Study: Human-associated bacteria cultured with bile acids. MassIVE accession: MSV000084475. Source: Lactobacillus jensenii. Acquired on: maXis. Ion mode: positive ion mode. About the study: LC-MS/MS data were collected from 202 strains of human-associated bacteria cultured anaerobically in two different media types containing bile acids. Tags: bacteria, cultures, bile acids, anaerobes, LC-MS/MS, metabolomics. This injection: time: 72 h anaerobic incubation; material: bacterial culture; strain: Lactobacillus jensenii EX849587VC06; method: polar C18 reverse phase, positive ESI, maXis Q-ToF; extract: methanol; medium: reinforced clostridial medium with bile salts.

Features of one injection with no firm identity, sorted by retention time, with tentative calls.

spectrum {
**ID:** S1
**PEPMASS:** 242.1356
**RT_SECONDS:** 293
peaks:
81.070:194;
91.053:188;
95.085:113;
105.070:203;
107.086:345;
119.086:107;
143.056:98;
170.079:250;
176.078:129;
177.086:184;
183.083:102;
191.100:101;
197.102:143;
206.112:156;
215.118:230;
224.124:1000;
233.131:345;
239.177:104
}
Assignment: Neutral losses: H2O to 224.124.

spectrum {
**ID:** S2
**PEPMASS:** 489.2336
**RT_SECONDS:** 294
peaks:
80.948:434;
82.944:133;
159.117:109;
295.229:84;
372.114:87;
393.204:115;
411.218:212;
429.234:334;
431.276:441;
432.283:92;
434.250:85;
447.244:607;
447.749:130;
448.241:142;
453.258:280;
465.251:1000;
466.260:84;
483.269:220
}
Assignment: Neutral losses: HCl to 453.258. Small ions: 159.117 C12H15+.

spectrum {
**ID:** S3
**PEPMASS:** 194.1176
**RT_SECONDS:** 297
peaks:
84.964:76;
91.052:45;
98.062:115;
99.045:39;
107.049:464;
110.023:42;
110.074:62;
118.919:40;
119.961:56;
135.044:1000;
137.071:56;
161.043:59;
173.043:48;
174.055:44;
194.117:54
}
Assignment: Composition C11H16NO2+; not identified further. A better scan would help confirm this. Estimated probability 0.97.
Fragment ions: 107.049: C7H7O+ (loss of C4H9NO); 110.023: C5H4NO2+ (loss of C6H12); 135.044: C8H7O2+ (loss of C3H9N); 194.117: C11H16NO2+ precursor

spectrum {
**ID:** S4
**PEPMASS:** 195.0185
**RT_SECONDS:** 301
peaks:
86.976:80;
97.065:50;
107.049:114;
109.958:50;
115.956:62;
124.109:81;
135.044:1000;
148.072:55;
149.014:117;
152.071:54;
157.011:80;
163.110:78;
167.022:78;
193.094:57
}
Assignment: No confident match or formula.

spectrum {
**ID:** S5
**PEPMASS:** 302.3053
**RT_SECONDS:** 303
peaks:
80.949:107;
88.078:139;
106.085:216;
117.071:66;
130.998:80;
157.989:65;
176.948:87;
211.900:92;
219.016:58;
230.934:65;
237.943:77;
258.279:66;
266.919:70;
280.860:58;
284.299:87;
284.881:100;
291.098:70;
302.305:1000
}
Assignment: Best ion formula, uncertain: C18H40NO2+.

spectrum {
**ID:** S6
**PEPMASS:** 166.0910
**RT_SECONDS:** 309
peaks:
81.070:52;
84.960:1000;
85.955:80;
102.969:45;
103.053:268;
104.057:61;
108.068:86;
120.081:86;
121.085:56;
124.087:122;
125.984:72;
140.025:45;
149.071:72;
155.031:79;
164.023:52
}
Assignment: No annotation.

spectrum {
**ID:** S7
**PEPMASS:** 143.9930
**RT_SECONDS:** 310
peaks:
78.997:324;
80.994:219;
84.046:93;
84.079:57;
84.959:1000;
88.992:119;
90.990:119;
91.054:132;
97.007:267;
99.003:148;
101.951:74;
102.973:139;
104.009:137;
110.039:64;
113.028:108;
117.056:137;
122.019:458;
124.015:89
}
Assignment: No confident match or formula.

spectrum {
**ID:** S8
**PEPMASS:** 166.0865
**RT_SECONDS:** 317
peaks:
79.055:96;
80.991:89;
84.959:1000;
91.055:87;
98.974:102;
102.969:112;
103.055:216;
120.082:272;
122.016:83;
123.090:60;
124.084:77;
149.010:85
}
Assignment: Best ion formula, uncertain: C9H12NO2+. A better scan would help confirm this. Some main peaks are unassigned, so the spectrum may be mixed.

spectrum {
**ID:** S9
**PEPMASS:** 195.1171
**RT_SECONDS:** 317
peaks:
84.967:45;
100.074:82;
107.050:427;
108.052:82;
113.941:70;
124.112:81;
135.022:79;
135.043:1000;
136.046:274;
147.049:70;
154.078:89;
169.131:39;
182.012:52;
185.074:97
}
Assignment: Unknown.

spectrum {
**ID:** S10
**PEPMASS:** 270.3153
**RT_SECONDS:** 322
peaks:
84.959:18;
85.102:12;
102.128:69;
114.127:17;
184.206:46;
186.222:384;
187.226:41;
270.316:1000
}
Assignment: Composition C18H40N+; not identified further. A better scan would help confirm this. Estimated probability 0.97.
Fragment ions: 102.128: C6H16N+ (loss of C12H24); 114.127: C7H16N+ (loss of C11H24); 184.206: C12H26N+ (loss of C6H14); 186.222: C12H28N+ (loss of C6H12); 270.316: C18H40N+ precursor

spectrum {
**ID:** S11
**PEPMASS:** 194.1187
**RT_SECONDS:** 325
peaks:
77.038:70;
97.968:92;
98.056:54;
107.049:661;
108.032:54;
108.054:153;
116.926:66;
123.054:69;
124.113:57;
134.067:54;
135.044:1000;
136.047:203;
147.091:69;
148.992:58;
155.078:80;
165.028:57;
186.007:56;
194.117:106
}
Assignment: Composition C11H16NO2+; not identified further. A better scan would help confirm this. Estimated probability 0.94.
Candidates, with the chance of each: (4-carboxyphenyl)methyl-trimethylazanium, C[N+](C)(C)Cc1ccc(C(=O)O)cc1 as [M]+: 11%; 2-phenyl-2-(trimethylazaniumyl)acetate, C[N+](C)(C)C(C(=O)[O-])c1ccccc1 as [M+H]+: 3%; C[N+](C)(C)CC(=O)c1ccc(O)cc1 as [M]+ (in silico): 3%; something else: 83%
Fragment ions: 77.038: C6H5+ (loss of C5H11NO2); 107.049: C7H7O+ (loss of C4H9NO); 135.044: C8H7O2+ (loss of C3H9N); 194.117: C11H16NO2+ precursor

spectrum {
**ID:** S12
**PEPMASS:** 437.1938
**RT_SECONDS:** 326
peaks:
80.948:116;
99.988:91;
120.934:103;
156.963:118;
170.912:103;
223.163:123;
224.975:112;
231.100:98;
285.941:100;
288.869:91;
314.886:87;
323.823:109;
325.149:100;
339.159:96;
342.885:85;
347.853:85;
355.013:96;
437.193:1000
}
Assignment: Best ion formula, uncertain: C24H30NaO6+. A better scan would help confirm this.

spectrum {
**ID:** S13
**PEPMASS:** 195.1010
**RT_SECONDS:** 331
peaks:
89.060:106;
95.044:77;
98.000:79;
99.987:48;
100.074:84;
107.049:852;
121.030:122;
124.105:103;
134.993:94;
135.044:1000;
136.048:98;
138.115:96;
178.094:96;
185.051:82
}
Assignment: C11H15O3+; most likely C11H14O3 as [M+H]+. No structure assigned. A better scan would help confirm this. Estimated probability 0.92.
Candidates for C11H14O3 [M+H]+, with the chance of each: Ethyl 4-ethoxybenzoate, CCOC(=O)c1ccc(OCC)cc1: 16%; 1-(4-ethoxyphenyl)-2-methoxyethanone, CCOc1ccc(C(=O)COC)cc1: 3%; something else: 81%
Fragment ions: 107.049: C7H7O+ (loss of C4H8O2); 135.044: C8H7O2+ (loss of C3H8O)

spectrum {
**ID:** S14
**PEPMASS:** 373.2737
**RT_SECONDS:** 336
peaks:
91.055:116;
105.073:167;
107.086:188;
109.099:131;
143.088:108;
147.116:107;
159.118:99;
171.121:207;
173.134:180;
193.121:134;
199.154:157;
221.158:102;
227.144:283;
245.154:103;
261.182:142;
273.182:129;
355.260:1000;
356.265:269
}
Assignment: Composition C24H37O3+; not identified further.

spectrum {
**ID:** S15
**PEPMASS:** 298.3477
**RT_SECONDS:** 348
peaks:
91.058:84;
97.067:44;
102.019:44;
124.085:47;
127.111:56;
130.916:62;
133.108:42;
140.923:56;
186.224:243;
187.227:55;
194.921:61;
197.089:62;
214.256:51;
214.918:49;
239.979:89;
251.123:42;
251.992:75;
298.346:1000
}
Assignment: Composition C20H44N+; not identified further. A better scan would help confirm this.
